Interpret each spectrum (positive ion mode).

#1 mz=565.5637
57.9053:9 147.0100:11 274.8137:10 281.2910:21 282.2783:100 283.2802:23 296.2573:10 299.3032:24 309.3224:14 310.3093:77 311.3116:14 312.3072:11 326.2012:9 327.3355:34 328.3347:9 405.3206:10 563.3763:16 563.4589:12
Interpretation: Ion formula probably C36H73N2O2+. Confidence 0.57. tR 10.8 min.
Peak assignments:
327.3355 C20H43N2O+
310.3093 C20H40NO+
299.3032 C18H39N2O+
296.2573 C18H34NO2+
282.2783 C18H36NO+
Candidates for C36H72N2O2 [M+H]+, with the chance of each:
N-[2-(hexadecanoylamino)ethyl]octadecanamide, CCCCCCCCCCCCCCCCCC(=O)NCCNC(=O)CCCCCCCCCCCCCCC: 29%
N-[4-(hexadecanoylamino)butyl]hexadecanamide, CCCCCCCCCCCCCCCC(=O)NCCCCNC(=O)CCCCCCCCCCCCCCC: 5%
other: 66%

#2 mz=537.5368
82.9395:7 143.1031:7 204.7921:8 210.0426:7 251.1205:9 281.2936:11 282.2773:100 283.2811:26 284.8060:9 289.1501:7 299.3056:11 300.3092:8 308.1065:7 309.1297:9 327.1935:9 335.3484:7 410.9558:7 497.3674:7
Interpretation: Ion formula probably C34H69N2O2+. Confidence 0.57. tR 11.0 min.
Peak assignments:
299.3056 C18H39N2O+
282.2773 C18H36NO+
281.2936 C18H37N2+
Candidates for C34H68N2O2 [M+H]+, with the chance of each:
N-[2-(hexadecanoylamino)ethyl]hexadecanamide, CCCCCCCCCCCCCCCC(=O)NCCNC(=O)CCCCCCCCCCCCCCC: 20%
2-hexyl-N-[2-(2-hexyldecanoylamino)ethyl]decanamide, CCCCCCCCC(CCCCCC)C(=O)NCCNC(=O)C(CCCCCC)CCCCCCCC: 4%
other: 76%

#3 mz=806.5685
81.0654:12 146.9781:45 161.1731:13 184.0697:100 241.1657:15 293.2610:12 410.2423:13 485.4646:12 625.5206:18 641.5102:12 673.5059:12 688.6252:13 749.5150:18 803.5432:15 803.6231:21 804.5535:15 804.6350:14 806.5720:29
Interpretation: Ion formula probably C46H81NO8P+. tR 11.0 min.

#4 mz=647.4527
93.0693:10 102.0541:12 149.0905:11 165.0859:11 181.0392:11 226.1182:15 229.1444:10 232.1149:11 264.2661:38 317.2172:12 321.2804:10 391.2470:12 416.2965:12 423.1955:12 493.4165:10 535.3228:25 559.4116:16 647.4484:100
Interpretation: Ion formula probably C36H64NaO8+. This ion alone may not settle the call. tR 11.1 min.

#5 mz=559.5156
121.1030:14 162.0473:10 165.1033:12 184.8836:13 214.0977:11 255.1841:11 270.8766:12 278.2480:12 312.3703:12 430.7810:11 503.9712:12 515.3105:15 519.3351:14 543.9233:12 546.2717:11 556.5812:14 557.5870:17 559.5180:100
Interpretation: Ion formula probably C34H68N2NaO2+. This ion alone may not settle the call. tR 11.2 min.

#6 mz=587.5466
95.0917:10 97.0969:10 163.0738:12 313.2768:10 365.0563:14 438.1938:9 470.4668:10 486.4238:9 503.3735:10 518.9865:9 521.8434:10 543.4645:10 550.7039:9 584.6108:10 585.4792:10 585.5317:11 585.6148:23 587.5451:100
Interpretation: Ion formula C36H72N2NaO2+; adduct and structure open. This ion alone may not settle the call. tR 11.2 min.

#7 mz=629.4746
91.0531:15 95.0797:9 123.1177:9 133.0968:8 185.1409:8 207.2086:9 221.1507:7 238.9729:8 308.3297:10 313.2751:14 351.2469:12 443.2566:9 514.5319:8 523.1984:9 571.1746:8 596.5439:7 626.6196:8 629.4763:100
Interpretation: Ion formula probably C37H66NaO6+. This ion alone may not settle the call. tR 11.2 min.

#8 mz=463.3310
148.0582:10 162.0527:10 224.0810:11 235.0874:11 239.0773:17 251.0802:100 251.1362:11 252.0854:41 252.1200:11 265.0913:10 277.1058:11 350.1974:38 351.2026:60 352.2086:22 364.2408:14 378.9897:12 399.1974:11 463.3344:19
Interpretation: Ion formula probably C30H43N2O2+. Confidence 0.57. tR 11.2 min.
Peak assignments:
463.3344 C30H43N2O2+ (precursor)
351.2026 C22H27N2O2+
251.0802 C15H11N2O2+
235.0874 C15H11N2O+
Candidates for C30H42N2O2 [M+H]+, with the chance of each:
1,4-bis(2-ethylhexylamino)anthracene-9,10-dione, CCCCC(CC)CNc1ccc(NCC(CC)CCCC)c2c1C(=O)c1ccccc1C2=O: 29%
1,4-bis(octylamino)anthracene-9,10-dione, CCCCCCCCNc1ccc(NCCCCCCCC)c2c1C(=O)c1ccccc1C2=O: 7%
1-(2-ethylhexylamino)-4-(octylamino)anthracene-9,10-dione, CCCCCCCCNc1ccc(NCC(CC)CCCC)c2c1C(=O)c1ccccc1C2=O: 4%
other: 60%

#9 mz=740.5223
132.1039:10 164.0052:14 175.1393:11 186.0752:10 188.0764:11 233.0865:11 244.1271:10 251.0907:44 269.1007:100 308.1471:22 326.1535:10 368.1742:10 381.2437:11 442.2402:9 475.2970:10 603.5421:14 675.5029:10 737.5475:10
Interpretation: Ion formula probably C39H76NNaO8P+. This ion alone may not settle the call. tR 11.3 min.

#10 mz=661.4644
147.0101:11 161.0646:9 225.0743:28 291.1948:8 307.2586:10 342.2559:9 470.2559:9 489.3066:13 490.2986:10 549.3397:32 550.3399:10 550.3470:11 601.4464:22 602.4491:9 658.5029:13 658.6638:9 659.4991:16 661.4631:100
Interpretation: Ion formula probably C37H66NaO8+. This ion alone may not settle the call. tR 11.4 min.

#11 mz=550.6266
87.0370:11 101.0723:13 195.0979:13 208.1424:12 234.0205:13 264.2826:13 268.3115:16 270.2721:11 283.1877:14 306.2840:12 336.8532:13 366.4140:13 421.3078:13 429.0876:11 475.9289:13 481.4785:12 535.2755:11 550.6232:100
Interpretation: Ion formula probably C38H80N+. A better scan would help confirm this. Much of the strong signal is not assigned to this ion. tR 11.5 min.

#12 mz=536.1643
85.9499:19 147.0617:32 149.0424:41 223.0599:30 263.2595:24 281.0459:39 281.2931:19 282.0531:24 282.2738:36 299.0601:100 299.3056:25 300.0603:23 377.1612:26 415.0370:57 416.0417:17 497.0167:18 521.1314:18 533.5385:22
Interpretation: Reads as siloxane background ion. A better scan would help confirm this. Confidence 0.93. tR 11.5 min.

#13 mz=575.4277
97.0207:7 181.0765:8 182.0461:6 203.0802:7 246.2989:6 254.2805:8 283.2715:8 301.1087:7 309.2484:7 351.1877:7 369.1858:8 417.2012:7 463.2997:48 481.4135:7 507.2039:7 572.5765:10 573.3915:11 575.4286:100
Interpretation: Ion formula probably C33H60NaO6+. A better scan would help confirm this. tR 11.7 min.

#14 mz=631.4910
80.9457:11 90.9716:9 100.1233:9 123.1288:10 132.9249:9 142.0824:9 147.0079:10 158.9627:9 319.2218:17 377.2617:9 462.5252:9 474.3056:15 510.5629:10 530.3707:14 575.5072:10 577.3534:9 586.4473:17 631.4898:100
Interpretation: Ion formula probably C39H67O6+. A better scan would help confirm this. tR 11.8 min.

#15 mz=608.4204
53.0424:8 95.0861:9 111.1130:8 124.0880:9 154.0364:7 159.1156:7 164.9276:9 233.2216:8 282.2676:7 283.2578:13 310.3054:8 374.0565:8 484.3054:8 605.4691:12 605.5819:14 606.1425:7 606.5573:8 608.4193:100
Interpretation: Ion formula probably C38H55N3NaO2+. This ion alone may not settle the call. tR 11.8 min.

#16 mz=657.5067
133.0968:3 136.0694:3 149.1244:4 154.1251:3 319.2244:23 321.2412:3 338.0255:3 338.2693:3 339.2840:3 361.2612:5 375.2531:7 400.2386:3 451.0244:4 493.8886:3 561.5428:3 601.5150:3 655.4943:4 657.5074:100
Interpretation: Ion formula probably C39H70NaO6+. This ion alone may not settle the call. tR 11.9 min.

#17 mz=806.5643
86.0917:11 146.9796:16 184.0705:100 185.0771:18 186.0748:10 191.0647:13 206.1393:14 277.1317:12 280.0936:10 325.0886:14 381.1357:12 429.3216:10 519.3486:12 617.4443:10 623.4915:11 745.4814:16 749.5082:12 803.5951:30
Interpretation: Ion formula probably C46H81NO8P+. tR 11.9 min.

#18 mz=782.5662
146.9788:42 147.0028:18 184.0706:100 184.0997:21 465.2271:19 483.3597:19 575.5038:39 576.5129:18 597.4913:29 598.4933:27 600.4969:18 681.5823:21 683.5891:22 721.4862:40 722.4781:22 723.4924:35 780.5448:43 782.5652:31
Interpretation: Ion formula probably C44H81NO8P+. tR 12.0 min.

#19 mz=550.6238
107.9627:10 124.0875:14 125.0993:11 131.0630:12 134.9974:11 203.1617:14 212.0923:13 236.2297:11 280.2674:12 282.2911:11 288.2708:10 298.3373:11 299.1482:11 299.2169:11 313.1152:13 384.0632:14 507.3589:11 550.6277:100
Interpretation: Ion formula probably C38H80N+. A better scan would help confirm this. Much of the strong signal is not assigned to this ion. tR 12.2 min.

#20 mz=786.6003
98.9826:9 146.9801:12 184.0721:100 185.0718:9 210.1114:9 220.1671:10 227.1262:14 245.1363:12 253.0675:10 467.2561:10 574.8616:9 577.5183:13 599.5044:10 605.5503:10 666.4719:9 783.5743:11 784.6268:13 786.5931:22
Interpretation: Ion formula probably C44H85NO8P+. Class: Glycerophospholipids. Confidence 0.78. tR 12.3 min.
Peak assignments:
786.5931 C44H85NO8P+ (precursor)
605.5503 C39H73O4+
577.5183 C37H69O4+
245.1363 C12H21O5+
227.1262 C12H19O4+
220.1671 C14H22NO+
210.1114 C11H16NO3+
98.9826 H4O4P+

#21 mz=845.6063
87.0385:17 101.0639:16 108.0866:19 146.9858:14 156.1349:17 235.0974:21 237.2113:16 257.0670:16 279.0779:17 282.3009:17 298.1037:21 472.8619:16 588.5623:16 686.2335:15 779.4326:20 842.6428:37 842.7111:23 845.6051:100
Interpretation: Ion formula probably C48H86NaO10+. This ion alone may not settle the call. tR 12.5 min.

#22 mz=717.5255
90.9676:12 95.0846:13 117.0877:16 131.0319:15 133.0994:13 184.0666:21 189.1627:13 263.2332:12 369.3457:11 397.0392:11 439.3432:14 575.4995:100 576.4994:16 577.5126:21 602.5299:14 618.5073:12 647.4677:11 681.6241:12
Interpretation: Probably PE 34:2, C39H74NO8P, as [M+H]+. The selected precursor is its M+1 isotope peak. Confidence 0.70. tR 12.6 min.

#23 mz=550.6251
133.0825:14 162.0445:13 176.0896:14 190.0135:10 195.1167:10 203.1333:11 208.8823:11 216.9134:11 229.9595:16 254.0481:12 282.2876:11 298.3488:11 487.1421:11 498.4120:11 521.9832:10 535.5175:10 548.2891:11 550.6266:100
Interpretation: Ion formula probably C38H80N+. A better scan would help confirm this. Much of the strong signal is not assigned to this ion. tR 12.7 min.

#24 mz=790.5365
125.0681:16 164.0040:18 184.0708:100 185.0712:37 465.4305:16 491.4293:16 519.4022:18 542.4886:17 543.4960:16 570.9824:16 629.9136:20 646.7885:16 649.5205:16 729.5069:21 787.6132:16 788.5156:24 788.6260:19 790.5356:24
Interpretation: Ion formula probably C45H77NO8P+. Class: Glycerophospholipids. Confidence 0.74. tR 12.7 min.
Peak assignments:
790.5356 C45H77NO8P+ (precursor)
649.5205 C43H69O4+
543.4960 C33H67O5+
519.4022 C32H55O5+
465.4305 C30H57O3+

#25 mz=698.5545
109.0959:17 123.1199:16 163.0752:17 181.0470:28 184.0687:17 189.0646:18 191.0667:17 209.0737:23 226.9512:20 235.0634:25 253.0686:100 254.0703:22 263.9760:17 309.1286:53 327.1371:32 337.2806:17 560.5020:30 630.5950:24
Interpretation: Ion formula probably C40H76NO8+. A better scan would help confirm this. tR 12.8 min.

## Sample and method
Organism listed for the study: Homo sapiens
MS platform: maXis
Preparation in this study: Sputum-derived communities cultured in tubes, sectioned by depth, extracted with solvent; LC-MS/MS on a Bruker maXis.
Material: sputum culture section
Treatment: tobramycin
Data set: 3D WinCF Tubes
Keywords: cystic fibrosis
